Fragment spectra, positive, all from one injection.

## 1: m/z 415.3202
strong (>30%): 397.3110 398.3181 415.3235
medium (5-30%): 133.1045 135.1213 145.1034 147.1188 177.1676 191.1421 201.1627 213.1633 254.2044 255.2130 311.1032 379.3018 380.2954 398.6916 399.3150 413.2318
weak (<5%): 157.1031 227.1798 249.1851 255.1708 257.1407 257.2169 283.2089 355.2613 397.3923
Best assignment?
Ion C27H43O3+, likely [M+H]+ of C27H42O3; structure open. It comes off at 6.8 min.
Assigned peaks: 415.3235 C27H43O3+ (precursor) | 398.3181 C27H42O2+• | 397.3110 C27H41O2+ | 379.3018 C27H39O+ | 254.2044 C19H26+• | 249.1851 C16H25O2+ | 227.1798 C17H23+ | 213.1633 C16H21+

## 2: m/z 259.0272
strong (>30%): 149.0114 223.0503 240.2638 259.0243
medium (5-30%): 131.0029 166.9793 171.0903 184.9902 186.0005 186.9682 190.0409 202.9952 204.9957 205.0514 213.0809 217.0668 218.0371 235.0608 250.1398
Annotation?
Probably not a sample metabolite as such: iron adduct ion, FeC9H15O5+. A better scan would help confirm this. It comes off at 6.9 min.

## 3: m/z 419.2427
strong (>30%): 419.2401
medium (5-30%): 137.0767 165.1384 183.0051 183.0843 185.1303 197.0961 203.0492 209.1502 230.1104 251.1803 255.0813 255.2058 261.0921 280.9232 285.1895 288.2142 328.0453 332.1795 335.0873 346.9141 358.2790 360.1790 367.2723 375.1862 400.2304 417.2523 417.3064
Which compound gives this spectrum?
Best ion formula, uncertain: C22H36NaO6+. Another ion of the same compound would help confirm this. It comes off at 7.0 min.

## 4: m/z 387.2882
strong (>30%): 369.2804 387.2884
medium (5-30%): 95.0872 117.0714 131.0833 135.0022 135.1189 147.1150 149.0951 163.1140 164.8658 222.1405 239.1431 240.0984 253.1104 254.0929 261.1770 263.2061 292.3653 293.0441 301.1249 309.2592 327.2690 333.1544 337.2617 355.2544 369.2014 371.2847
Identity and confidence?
Best ion formula, uncertain: C25H39O3+. A better scan would help confirm this. It comes off at 7.1 min.

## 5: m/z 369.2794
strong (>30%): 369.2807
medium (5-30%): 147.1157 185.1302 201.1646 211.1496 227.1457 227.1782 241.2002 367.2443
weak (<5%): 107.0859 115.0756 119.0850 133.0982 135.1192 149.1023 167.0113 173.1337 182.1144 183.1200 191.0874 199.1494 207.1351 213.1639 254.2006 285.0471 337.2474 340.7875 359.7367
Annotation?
Best ion formula, uncertain: C25H37O2+. It comes off at 7.5 min.

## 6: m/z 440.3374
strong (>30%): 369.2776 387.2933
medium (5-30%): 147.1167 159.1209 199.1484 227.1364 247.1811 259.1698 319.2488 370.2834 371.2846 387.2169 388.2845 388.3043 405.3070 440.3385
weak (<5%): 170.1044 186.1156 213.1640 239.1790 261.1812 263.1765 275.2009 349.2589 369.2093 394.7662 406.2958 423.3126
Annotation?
Ion C25H46NO5+, likely [M+NH4]+ of C25H42O5; structure open. Likely class: Steroids and steroid derivatives. It comes off at 7.5 min.
Assigned peaks: 440.3385 C25H46NO5+ (precursor) | 406.2958 C24H40NO4+ | 388.3043 C21H42NO5+ | 388.2845 C24H38NO3+ | 369.2776 C25H37O2+ | 319.2488 C17H35O5+ | 239.1790 C18H23+ | 213.1640 C16H21+ | 199.1484 C15H19+ | 147.1167 C11H15+
Ranked candidates for C25H42O5 [M+NH4]+: 0.15 CC(CC(C)C1CCC2C3C(O)CC4CC(O)CCC4(C)C3CC(O)C12C)C(=O)O | 0.11 CC(CCC(=O)O)C1CCC2C1(C)C(O)CC1C3(C)CCC(O)CC3CC(O)C12C | 0.10 7-Methyl-cholic acid, CC(CCC(=O)O)C1CCC2C3C(CC(O)C12C)C1(C)CCC(O)CC1CC3(C)O | 0.06 Homocholic acid, CC(CCCC(=O)O)C1CCC2C3C(O)CC4CC(O)CCC4(C)C3CC(O)C12C | 0.05 Cholic Acid, Methyl Ester, COC(=O)CCC(C)C1CCC2C3C(O)CC4CC(O)CCC4(C)C3CC(O)C12C | 0.53 none of these

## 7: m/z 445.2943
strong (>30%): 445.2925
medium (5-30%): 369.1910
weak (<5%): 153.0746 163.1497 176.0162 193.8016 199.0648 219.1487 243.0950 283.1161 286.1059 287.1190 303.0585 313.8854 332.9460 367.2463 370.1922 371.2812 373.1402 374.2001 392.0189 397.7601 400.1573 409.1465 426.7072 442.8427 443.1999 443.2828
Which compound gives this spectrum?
Composition C25H42NaO5+; not identified further. Another ion of the same compound would help confirm this. It comes off at 7.5 min.

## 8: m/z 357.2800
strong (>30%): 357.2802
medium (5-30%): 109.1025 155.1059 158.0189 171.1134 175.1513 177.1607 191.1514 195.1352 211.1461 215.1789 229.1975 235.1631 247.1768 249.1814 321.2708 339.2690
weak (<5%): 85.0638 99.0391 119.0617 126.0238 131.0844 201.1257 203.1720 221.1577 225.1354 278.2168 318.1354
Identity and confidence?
Best ion formula, uncertain: C24H37O2+. It comes off at 7.6 min.

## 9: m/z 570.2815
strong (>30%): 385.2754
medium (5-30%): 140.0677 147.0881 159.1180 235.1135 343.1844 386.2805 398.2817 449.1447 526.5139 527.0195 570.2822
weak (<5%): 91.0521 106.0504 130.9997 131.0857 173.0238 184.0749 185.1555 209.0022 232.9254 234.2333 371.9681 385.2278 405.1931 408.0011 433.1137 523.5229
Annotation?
Best ion formula, uncertain: C28H45NO9P+. A better scan would help confirm this. It comes off at 7.8 min.
Assigned peaks: 570.2822 C28H45NO9P+ (precursor) | 398.2817 C22H41NO3P+ | 385.2754 C25H37O3+ | 159.1180 C12H15+ | 131.0857 C10H11+ | 106.0504 C3H8NO3+

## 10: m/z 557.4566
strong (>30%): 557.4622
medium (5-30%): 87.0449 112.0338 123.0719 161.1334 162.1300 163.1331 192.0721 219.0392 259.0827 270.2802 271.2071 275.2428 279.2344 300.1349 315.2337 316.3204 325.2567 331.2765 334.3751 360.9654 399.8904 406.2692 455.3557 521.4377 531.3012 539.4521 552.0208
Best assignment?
Fragments with one fitting formula: 163.1331 C8H19O3+, 161.1334 C12H17+, 87.0449 C4H7O2+. It comes off at 8.3 min.

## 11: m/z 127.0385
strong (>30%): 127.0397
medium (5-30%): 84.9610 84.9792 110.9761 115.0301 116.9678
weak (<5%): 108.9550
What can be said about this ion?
Best ion formula, uncertain: C6H7O3+. A better scan would help confirm this. It comes off at 8.3 min.

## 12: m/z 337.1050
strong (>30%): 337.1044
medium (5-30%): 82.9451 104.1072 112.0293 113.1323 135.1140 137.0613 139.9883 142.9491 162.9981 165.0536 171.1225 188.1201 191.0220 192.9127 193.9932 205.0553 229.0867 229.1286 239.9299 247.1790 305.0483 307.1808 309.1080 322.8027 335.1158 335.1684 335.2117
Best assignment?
Fragments with one fitting formula: 113.1323 C8H17+, 104.1072 C5H14NO+. Often a marker: 104.1072 (choline); isomers are possible. It comes off at 8.7 min.

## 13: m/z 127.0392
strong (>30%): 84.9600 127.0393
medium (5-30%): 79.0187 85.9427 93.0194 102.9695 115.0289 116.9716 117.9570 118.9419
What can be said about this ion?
Best ion formula, uncertain: C6H7O3+. It comes off at 8.9 min.

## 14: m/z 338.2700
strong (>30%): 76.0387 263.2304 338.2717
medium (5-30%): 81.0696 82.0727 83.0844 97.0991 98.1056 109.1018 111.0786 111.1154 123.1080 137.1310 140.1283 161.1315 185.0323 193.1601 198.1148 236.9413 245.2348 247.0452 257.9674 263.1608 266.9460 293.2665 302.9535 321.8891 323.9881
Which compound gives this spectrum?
Probably FA 18:2 amide of glycine, C20H35NO3, as [M+H]+. It comes off at 9.2 min.
Assigned peaks: 338.2717 C20H36NO3+ (precursor) | 109.1018 C8H13+ | 81.0696 C6H9+ | 76.0387 C2H6NO2+

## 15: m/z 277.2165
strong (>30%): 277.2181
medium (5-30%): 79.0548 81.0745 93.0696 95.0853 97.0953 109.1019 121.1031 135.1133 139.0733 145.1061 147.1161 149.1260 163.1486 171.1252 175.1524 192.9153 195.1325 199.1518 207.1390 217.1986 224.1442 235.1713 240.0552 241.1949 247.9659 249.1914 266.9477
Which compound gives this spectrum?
Composition C18H29O2+; not identified further. It comes off at 9.3 min.

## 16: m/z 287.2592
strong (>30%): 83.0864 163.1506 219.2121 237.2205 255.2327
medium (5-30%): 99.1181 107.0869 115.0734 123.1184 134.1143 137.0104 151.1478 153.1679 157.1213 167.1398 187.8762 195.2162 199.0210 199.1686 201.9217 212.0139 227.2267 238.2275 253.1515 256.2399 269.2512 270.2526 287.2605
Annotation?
Composition C17H35O3+; not identified further. It comes off at 9.3 min.

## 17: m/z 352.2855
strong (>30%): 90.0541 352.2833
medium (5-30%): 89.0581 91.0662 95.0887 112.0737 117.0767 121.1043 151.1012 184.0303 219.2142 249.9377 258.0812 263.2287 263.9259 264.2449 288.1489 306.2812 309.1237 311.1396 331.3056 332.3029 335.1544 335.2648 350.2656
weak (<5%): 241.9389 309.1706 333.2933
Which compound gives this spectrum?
Probably FA 18:2 amide of alanine, C21H37NO3, as [M+H]+. It comes off at 9.4 min.
Assigned peaks: 352.2833 C21H38NO3+ (precursor) | 306.2812 C20H36NO+ | 90.0541 C3H8NO2+

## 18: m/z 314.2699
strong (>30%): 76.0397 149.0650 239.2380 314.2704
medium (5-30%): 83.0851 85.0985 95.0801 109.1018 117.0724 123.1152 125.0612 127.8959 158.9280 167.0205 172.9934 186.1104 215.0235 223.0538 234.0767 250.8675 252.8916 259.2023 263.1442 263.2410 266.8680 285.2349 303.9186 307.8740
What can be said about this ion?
[M+H]+ of C18H35NO3; a weak lead is N-palmitoylglycine, CCCCCCCCCCCCCCCC(=O)NCC(=O)O or something close to it. Likely class: Carboxylic acids and derivatives. It comes off at 9.5 min.
Assigned peaks: 314.2704 C18H36NO3+ (precursor) | 239.2380 C16H31O+ | 109.1018 C8H13+ | 83.0851 C6H11+ | 76.0397 C2H6NO2+
Ranked candidates for C18H35NO3 [M+H]+: 0.58 N-palmitoylglycine, CCCCCCCCCCCCCCCC(=O)NCC(=O)O | 0.42 none of these

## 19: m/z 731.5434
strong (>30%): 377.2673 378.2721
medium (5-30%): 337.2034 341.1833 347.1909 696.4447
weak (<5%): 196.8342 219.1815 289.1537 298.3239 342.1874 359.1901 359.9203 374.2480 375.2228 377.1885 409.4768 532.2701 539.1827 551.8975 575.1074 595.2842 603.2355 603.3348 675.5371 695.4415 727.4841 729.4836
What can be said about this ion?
Composition C42H76NaO8+; not identified further. A better scan would help confirm this. It comes off at 9.7 min.
Assigned peaks: 337.2034 C19H29O5+

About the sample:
Organism: Mus musculus
Mass spectrometer: Bruker impact HD (Q-TOF)
Preparation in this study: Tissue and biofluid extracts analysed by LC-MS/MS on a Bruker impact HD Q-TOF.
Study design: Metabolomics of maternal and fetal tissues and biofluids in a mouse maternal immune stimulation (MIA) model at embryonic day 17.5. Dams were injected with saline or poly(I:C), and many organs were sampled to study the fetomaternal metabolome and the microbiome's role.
Sample metadata: time: embryonic day 17.5; material: maternal liver; treatment: saline (vehicle control)
Data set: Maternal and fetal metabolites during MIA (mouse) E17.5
